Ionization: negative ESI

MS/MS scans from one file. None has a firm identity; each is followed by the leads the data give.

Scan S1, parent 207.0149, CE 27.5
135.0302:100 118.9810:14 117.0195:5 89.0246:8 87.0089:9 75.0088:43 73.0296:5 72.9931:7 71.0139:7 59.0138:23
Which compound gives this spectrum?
Likely formula C6H8O8 ([M-H]-, ion C6H7O8-). Estimated probability 0.83.
Ranked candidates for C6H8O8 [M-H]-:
  3,4-dihydroxy-2-oxalooxybutanoic acid, O=C(O)C(=O)OC(C(=O)O)C(O)CO 29%
  something else 71%
Peaks:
  59.0138 = C2H3O2-
  71.0139 = C3H3O2-
  72.9931 = C2HO3-
  73.0296 = C3H5O2-
  75.0088 = C2H3O3-
  87.0089 = C3H3O3-
  89.0246 = C3H5O3-
  117.0195 = C4H5O4-
  135.0302 = C4H7O5-

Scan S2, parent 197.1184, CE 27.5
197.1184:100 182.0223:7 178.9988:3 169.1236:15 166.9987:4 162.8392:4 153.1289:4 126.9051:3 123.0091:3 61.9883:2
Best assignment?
Composition C11H17O3-; not identified further.

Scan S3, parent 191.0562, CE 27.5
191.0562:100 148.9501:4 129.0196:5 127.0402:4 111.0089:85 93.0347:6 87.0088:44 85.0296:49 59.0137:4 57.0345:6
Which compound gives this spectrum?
Likely Quinic acid, O=C(O)C1(O)CC(O)C(O)C(O)C1 (C7H12O6, [M-H]-). Estimated probability 0.81.
Ranked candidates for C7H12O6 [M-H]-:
  Quinic acid, O=C(O)C1(O)CC(O)C(O)C(O)C1 81%
  something else 19%
Peaks:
  57.0345 = C3H5O-
  59.0137 = C2H3O2- acetate or sugar cross-ring ion
  85.0296 = C4H5O2-
  87.0088 = C3H3O3-
  93.0347 = C6H5O-
  111.0089 = C5H3O3-
  127.0402 = C6H7O3-
  129.0196 = C5H5O4-
  191.0562 = precursor

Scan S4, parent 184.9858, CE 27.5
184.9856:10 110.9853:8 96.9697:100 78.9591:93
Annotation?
[M-H]- of C3H7O7P; best candidate, uncertain: 3-phosphoglyceric acid, O=C(O)C(O)COP(=O)(O)O. Estimated probability 0.59.
Ranked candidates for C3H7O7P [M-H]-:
  3-phosphoglyceric acid, O=C(O)C(O)COP(=O)(O)O 59%
  2-phosphoglyceric acid, O=C(O)C(CO)OP(=O)(O)O 22%
  phosphono 2,3-dihydroxypropanoate, O=C(OP(=O)(O)O)C(O)CO 3%
  something else 16%
Peaks:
  78.9591 = O3P-
  96.9697 = H2O4P-
  110.9853 = CH4O4P-
  184.9856 = precursor

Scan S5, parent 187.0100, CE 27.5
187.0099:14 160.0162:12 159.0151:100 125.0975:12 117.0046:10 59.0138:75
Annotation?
Mass differences fit CO to 159.0151.

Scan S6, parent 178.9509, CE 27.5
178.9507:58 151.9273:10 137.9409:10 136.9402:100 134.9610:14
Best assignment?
Reads as inorganic or metal-containing ion. Estimated probability 0.80.

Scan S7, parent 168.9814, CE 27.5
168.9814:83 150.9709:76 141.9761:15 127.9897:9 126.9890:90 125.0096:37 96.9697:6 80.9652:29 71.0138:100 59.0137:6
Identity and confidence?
Likely 3-sulfolactic acid, O=C(O)C(O)CS(=O)(=O)O (C3H6O6S, [M-H]-). Estimated probability 0.72.
Ranked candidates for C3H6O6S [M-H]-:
  3-sulfolactic acid, O=C(O)C(O)CS(=O)(=O)O 72%
  something else 28%
Peaks:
  59.0137 = C2H3O2- acetate or sugar cross-ring ion
  71.0138 = C3H3O2-
  80.9652 = HO3S-
  125.0096 = C2H5O6-
  150.9709 = C3H3O5S-
  168.9814 = precursor

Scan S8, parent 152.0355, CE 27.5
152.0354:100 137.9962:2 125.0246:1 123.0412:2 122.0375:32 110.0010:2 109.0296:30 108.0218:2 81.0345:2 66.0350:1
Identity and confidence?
Composition C7H6NO3-; not identified further.

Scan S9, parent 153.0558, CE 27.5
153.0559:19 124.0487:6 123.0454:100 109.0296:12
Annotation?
[M-H]- of C8H10O3; best candidate, uncertain: Hydroxytyrosol, OCCc1ccc(O)c(O)c1. Estimated probability 0.68.
Ranked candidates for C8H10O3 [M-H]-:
  Hydroxytyrosol, OCCc1ccc(O)c(O)c1 68%
  5-hydroxy-2-oxabicyclo[3.3.1]non-7-en-6-one, O=C1C=CC2CC1(O)CCO2 6%
  4-hydroxy-4-(2-hydroxyethyl)cyclohexa-2,5-dien-1-one, O=C1C=CC(O)(CCO)C=C1 4%
  something else 22%
Peaks:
  109.0296 = C6H5O2-
  123.0454 = C7H7O2-
  153.0559 = precursor

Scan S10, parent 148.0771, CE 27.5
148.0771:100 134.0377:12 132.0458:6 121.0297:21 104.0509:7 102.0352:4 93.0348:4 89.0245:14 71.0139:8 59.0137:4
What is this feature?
Best ion formula, uncertain: C9H10NO-.

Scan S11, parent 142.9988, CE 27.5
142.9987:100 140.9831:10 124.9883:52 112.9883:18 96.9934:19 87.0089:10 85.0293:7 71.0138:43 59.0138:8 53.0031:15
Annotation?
Best ion formula, uncertain: C5H3O5-. The call may need more than this one scan. Estimated probability 0.77.
Peaks:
  53.0031 = C3HO-
  59.0138 = C2H3O2-
  71.0138 = C3H3O2-
  87.0089 = C3H3O3-
  96.9934 = C4HO3-
  112.9883 = C4HO4-
  142.9987 = precursor

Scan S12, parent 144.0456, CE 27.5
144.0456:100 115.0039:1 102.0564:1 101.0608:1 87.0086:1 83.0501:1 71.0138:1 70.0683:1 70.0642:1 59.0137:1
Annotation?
Best ion formula, uncertain: C9H6NO-.

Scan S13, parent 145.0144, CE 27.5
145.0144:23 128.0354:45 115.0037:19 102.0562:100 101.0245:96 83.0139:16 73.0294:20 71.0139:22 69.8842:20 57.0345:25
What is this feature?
Composition C5H5O5-; not identified further. Estimated probability 1.00.
Peaks:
  57.0345 = C3H5O-
  71.0139 = C3H3O2-
  73.0294 = C3H5O2-
  83.0139 = C4H3O2-
  101.0245 = C4H5O3-
  115.0037 = C4H3O4-
  145.0144 = precursor

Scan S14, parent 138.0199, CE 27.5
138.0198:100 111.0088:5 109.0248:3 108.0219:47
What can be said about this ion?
Likely formula C6H5NO3 ([M-H]-, ion C6H4NO3-).

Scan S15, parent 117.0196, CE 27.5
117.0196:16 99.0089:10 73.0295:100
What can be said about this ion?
Likely Succinic acid, O=C(O)CCC(=O)O (C4H6O4, [M-H]-). Estimated probability 0.73.
Ranked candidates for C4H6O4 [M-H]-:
  Succinic acid, O=C(O)CCC(=O)O 73%
  something else 27%
Peaks:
  73.0295 = C3H5O2-
  99.0089 = C4H3O3-
  117.0196 = precursor

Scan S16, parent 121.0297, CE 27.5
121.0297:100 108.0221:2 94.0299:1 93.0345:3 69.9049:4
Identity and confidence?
Likely formula C7H6O2 ([M-H]-, ion C7H5O2-).

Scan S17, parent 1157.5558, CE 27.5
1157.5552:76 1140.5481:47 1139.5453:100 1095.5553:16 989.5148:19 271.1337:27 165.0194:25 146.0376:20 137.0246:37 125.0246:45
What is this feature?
Mass differences fit H2O to 1139.5453. By mass alone: 125.0246 C6H5O3-.

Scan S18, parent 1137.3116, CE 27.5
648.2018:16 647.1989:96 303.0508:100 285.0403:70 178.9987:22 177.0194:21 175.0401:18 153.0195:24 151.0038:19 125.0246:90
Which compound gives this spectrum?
By mass alone: 125.0246 C6H5O3-.

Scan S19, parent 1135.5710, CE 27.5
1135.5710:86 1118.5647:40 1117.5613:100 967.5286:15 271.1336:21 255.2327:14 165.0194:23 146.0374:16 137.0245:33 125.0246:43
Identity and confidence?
Mass differences fit H2O to 1117.5613. By mass alone: 125.0246 C6H5O3-.

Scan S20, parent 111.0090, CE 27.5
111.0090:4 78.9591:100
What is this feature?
Likely formula C5H4O3 ([M-H]-, ion C5H3O3-). Much of the strong signal is not assigned to this ion.

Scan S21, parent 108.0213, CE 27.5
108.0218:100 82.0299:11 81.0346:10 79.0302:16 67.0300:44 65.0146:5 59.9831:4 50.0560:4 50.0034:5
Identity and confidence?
Mass differences fit HNCO to 65.0146.

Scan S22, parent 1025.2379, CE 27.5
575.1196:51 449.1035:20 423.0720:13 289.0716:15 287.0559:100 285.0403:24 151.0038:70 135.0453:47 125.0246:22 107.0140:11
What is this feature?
By mass alone: 125.0246 C6H5O3-.

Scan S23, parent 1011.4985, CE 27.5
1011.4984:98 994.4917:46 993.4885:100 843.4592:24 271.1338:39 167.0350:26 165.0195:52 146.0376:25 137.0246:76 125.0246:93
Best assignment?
Mass differences fit H2O to 993.4885. By mass alone: 125.0246 C6H5O3-.

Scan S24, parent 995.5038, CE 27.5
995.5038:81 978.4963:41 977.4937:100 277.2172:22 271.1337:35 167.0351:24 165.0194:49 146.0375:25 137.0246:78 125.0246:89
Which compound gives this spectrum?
Mass differences fit H2O to 977.4937. By mass alone: 125.0246 C6H5O3-.

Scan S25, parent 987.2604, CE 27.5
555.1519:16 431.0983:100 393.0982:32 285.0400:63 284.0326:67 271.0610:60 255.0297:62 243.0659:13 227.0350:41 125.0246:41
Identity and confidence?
Best ion formula, uncertain: C42H51O27-. Estimated probability 0.61.
Peaks:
  125.0246 = C6H5O3-
  227.0350 = C13H7O4-
  243.0659 = C14H11O4-
  271.0610 = C15H11O5-
  284.0326 = C15H8O6-•
  285.0400 = C15H9O6-
  393.0982 = C22H17O7-
  431.0983 = C21H19O10-
  555.1519 = C28H27O12-

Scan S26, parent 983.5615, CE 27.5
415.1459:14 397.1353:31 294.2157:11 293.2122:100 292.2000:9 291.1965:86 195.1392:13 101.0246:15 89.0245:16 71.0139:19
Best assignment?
By mass alone: 101.0246 C4H5O3-, 89.0245 C3H5O3-, 71.0139 C3H3O2-. Possible markers: 89.0245 (lactate).

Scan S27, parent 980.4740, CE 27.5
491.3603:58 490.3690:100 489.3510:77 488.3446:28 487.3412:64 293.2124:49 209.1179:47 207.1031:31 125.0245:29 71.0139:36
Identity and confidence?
By mass alone: 125.0245 C6H5O3-, 71.0139 C3H3O2-.

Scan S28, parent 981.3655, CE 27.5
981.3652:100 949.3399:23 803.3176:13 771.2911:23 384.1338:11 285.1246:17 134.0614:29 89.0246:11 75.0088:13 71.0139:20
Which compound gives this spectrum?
Mass differences fit CH4O to 949.3399. By mass alone: 89.0246 C3H5O3-, 75.0088 C2H3O3-, 71.0139 C3H3O2-. Possible markers: 89.0246 (lactate).

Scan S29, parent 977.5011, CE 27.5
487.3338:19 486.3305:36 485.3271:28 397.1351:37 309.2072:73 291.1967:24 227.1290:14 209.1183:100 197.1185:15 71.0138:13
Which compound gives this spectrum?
By mass alone: 71.0138 C3H3O2-.

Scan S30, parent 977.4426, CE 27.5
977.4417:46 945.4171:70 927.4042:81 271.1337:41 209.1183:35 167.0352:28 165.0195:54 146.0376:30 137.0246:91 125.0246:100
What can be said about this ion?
Mass differences fit CH4O to 945.4171. By mass alone: 125.0246 C6H5O3-.

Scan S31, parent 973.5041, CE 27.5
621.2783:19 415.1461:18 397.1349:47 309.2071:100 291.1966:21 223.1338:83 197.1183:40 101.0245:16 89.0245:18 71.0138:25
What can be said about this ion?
By mass alone: 101.0245 C4H5O3-, 89.0245 C3H5O3-, 71.0138 C3H3O2-. Possible markers: 89.0245 (lactate).

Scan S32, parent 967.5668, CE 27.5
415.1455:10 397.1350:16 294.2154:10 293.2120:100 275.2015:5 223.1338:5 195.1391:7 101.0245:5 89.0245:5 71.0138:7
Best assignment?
By mass alone: 101.0245 C4H5O3-, 89.0245 C3H5O3-, 71.0138 C3H3O2-.

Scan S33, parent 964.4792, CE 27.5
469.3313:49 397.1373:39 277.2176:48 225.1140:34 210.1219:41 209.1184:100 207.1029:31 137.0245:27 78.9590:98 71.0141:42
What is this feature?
By mass alone: 71.0141 C3H3O2-.

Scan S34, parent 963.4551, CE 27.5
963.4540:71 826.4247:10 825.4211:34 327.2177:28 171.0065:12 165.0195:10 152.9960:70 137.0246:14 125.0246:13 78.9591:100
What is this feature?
By mass alone: 125.0246 C6H5O3-.
